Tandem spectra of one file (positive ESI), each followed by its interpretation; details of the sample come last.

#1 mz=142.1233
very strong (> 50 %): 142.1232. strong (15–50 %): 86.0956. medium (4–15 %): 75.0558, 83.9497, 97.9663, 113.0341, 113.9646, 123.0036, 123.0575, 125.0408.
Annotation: Ion C8H16NO+, likely [M+H]+ of C8H15NO; structure open. Retention 1.2 min.

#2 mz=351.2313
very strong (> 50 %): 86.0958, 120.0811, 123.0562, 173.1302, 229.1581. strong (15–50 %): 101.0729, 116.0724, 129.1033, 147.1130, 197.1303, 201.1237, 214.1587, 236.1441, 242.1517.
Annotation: By mass alone: 116.0724 C5H10NO2+, 101.0729 C4H9N2O+, 86.0958 C5H12N+. Commonly read as 86.0958 (leucine or isoleucine immonium), though other structures fit. Tentative formulas, best first: C19H31N2O4+ (93% of fragment height). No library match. Retention 2.6 min.

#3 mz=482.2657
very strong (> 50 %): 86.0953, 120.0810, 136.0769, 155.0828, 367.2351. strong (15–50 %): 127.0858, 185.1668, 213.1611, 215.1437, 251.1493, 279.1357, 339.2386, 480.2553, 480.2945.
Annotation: By mass alone: 86.0953 C5H12N+. Commonly read as 86.0953 (leucine or isoleucine immonium), though other structures fit. Formula: undetermined. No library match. Retention 2.6 min.

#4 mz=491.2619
very strong (> 50 %): 86.0962 [C5H12N+], 120.0833, 201.1243 [C9H17N2O3+], 229.1557 [C11H21N2O3+], 489.2664, 491.2596 [precursor]. strong (15–50 %): 136.0779 [C8H10NO+], 157.1350 [C8H17N2O+], 173.1303 [C8H17N2O2+], 185.1295 [C9H17N2O2+], 261.1223, 482.2610, 488.2738, 488.3169.
Annotation: Tentative composition C23H35N6O6+. This spectrum alone may not be enough to confirm it. Retention 2.9 min.

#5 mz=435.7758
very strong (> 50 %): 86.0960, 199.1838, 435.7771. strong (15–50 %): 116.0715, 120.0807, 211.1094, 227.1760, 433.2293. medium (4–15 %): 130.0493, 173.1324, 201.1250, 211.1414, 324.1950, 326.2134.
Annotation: By mass alone: 116.0715 C5H10NO2+, 86.0960 C5H12N+. Commonly read as 86.0960 (leucine or isoleucine immonium), though other structures fit. Formula: undetermined. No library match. Retention 3.0 min.

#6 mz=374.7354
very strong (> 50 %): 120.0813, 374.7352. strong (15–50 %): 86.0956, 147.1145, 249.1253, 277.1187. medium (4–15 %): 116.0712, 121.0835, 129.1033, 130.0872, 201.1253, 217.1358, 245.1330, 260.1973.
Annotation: By mass alone: 116.0712 C5H10NO2+, 86.0956 C5H12N+. Commonly read as 86.0956 (leucine or isoleucine immonium), though other structures fit. Formula: undetermined. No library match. Retention 3.0 min.

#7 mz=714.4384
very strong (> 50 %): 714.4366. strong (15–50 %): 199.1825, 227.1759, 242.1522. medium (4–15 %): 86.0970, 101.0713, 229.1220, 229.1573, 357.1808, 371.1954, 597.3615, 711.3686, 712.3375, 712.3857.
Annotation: By mass alone: 101.0713 C4H9N2O+, 86.0970 C5H12N+. Commonly read as 86.0970 (leucine or isoleucine immonium), though other structures fit. Formula: undetermined. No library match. Retention 3.5 min.

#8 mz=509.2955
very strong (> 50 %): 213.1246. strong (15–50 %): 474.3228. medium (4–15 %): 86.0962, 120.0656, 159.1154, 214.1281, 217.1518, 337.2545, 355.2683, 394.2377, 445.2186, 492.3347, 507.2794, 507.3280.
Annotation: By mass alone: 120.0656 C4H10NO3+, 86.0962 C5H12N+. Formula: undetermined. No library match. Retention 4.6 min.

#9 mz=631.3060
very strong (> 50 %): 631.3068 [precursor]. strong (15–50 %): 86.0959 [C5H12N+], 241.0298, 337.2499, 577.2729. medium (4–15 %): 180.1063, 227.1465, 303.1730, 418.2611, 458.2759, 578.2744, 612.3453, 628.3466, 629.3616.
Annotation: Ion C33H44N4NaO7+, likely [M+Na]+ of C33H44N4O7; structure open. Likely class: Tetrapyrroles and derivatives. Another ion of the same compound would help confirm this. Retention 4.6 min.

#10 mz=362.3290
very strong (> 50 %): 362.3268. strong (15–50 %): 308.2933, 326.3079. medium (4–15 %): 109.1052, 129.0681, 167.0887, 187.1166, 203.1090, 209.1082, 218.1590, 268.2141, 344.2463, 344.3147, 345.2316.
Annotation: Tentative composition C20H44NO4+. Retention 5.8 min.

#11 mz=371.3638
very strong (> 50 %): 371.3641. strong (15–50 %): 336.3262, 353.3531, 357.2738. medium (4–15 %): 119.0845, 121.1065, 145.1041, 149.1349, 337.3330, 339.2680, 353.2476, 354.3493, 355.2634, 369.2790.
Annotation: Losses from the precursor: H2O to 353.3531, H2O + NH3 to 336.3262. By mass alone: 149.1349 C11H17+. Formula: undetermined. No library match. Retention 6.3 min.

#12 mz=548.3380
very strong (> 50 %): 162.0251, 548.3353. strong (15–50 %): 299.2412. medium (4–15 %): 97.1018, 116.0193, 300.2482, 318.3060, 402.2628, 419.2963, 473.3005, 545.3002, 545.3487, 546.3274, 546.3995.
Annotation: Losses from the precursor: C5H7NO3 to 419.2963. By mass alone: 97.1018 C7H13+. Formula: undetermined. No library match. Retention 6.8 min.

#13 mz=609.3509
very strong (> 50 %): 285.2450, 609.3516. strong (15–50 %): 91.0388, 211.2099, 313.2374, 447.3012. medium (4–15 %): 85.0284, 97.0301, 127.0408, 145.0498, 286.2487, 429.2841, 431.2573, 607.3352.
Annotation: Losses from the precursor: C6H10O5 to 447.3012, C6H12O6 to 429.2841, C12H20O10 to 285.2450. By mass alone: 91.0388 C3H7O3+. Formula: undetermined. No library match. Retention 6.8 min.

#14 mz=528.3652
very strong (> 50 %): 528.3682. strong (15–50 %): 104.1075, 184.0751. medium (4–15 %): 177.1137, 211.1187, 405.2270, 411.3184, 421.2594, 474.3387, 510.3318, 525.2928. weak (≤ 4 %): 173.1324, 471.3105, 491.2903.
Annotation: By mass alone: 104.1075 C5H14NO+. Commonly read as 104.1075 (choline), though other structures fit. Formula: undetermined. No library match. Retention 7.1 min.

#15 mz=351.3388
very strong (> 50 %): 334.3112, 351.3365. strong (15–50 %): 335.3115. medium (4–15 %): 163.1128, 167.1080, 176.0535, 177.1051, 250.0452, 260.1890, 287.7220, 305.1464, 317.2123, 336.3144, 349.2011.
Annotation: A weak lead: FA 18:2 amide of putrescine, C22H42N2O, [M+H]+. Retention 7.1 min.

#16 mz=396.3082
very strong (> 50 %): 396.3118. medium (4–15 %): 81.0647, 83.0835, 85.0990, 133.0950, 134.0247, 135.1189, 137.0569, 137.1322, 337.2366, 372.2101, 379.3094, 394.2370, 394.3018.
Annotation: Tentative composition C23H42NO4+. A better scan would help confirm this. Retention 7.3 min.

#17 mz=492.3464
very strong (> 50 %): 492.3463 [precursor]. strong (15–50 %): 155.0117, 320.3351 [C22H42N+]. medium (4–15 %): 83.0503 [C5H7O+], 104.1054, 163.1513, 182.0822 [C9H12NO3+], 184.0732 [C5H15NO4P+], 338.3413 [C22H44NO+], 339.3511, 341.3088 [C21H41O3+], 373.9577, 489.3653, 490.3836.
Annotation: Tentative composition C25H51NO6P+. A better scan would help confirm this. Retention 9.0 min.

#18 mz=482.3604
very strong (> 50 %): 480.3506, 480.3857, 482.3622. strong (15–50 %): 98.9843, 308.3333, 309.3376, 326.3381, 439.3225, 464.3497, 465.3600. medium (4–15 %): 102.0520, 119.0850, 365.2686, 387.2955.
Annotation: Losses from the precursor: H2O to 464.3497. Formula: undetermined. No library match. Retention 9.1 min.

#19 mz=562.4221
very strong (> 50 %): 562.4234 [precursor]. strong (15–50 %): 104.1066 [C5H14NO+]. medium (4–15 %): 184.0732 [C5H15NO4P+], 559.3919, 560.3989. weak (≤ 4 %): 105.1105, 125.0005 [C2H6O4P+], 166.0638 [C5H13NO3P+], 167.1132, 181.0247, 299.2334, 527.4094, 560.2546, 560.4522.
Annotation: A weak lead: LPC O-22:2, C30H60NO6P, [M+H]+. Retention 9.2 min.

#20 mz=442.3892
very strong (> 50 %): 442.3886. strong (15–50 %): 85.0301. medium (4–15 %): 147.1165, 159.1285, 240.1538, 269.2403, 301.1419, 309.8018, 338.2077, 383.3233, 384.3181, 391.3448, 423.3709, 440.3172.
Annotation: By mass alone: 85.0301 C4H5O2+. Formula: undetermined. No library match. Retention 9.2 min.

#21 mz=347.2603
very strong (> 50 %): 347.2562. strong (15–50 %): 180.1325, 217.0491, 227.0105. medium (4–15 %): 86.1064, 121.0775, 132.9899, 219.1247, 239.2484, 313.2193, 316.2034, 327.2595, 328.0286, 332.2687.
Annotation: Tentative composition C22H35O3+. A better scan would help confirm this. Some main peaks are unassigned, so the spectrum may be mixed. Retention 9.5 min.

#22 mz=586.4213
very strong (> 50 %): 586.4208 [precursor]. strong (15–50 %): 527.3488 [C27H53NaO6P+ loss of C3H9N]. medium (4–15 %): 86.0945, 104.1061 [C5H14NO+], 145.0900, 525.3302, 528.3480 [C26H52NNaO6P+ loss of C4H10], 584.3997. weak (≤ 4 %): 105.1086, 146.9828 [C2H5NaO4P+], 489.3721, 529.3522, 569.4220, 583.4006.
Annotation: Probably LPC O-22:1, C30H62NO6P, as [M+Na]+. Retention 9.9 min.

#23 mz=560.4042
very strong (> 50 %): 501.3298 [C25H51NaO6P+ loss of C3H9N], 560.4036 [precursor]. strong (15–50 %): 104.1073 [C5H14NO+], 184.0749, 557.3796. medium (4–15 %): 126.0029, 126.0244, 291.2097, 502.3353, 543.4698, 557.4617, 558.3338, 558.3777, 558.4890.
Annotation: Probably LPC O-20:0, C28H60NO6P, as [M+Na]+. A better scan would help confirm this. Retention 10.0 min.

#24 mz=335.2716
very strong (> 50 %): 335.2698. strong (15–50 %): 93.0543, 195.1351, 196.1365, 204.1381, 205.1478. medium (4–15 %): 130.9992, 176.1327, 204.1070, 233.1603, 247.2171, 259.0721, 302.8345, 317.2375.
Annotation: By mass alone: 93.0543 C3H9O3+. Formula: undetermined. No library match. Retention 10.3 min.

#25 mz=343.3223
very strong (> 50 %): 311.2964 [C20H39O2+ loss of CH4O]. strong (15–50 %): 83.0843 [C6H11+], 111.1147, 135.1177 [C10H15+]. medium (4–15 %): 85.0980, 93.0546 [C3H9O3+], 97.1015 [C7H13+], 109.0981, 125.1320 [C9H17+], 247.2387, 265.2518 [C18H33O+ loss of C3H10O2], 267.2638, 327.2886 [C20H39O3+ loss of CH4], 343.3198 [precursor].
Annotation: Tentative composition C21H43O3+. Retention 10.5 min.

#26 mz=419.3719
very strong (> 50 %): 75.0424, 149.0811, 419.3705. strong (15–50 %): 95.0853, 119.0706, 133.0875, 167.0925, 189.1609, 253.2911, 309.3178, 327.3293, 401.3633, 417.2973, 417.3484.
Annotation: Losses from the precursor: H2O to 401.3633. By mass alone: 119.0706 C5H11O3+. Formula: undetermined. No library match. Retention 10.6 min.

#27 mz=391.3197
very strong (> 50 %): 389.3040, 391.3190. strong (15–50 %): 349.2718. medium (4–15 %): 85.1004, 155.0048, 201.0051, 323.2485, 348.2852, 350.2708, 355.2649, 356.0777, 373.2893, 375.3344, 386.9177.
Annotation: Losses from the precursor: C3H6 to 349.2718. By mass alone: 85.1004 C6H13+. Tentative formulas, best first: C25H43O3+ (27% of fragment height). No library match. Retention 10.7 min.

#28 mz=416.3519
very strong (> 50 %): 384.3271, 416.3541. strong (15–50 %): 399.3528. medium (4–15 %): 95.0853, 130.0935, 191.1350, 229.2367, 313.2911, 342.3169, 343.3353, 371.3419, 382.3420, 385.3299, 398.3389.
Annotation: Tentative composition C27H46NO2+. Retention 11.1 min.

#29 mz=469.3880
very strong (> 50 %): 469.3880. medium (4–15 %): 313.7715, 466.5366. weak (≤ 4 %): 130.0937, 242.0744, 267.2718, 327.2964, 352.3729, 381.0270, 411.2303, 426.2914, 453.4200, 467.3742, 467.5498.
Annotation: Formula: undetermined. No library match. Retention 11.6 min.

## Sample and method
Organism: Mus musculus
Mass spectrometer: maXis
Preparation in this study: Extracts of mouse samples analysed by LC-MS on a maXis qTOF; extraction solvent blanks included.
Genotype: Rag1 knockout
Model: MUP-uPA
Title: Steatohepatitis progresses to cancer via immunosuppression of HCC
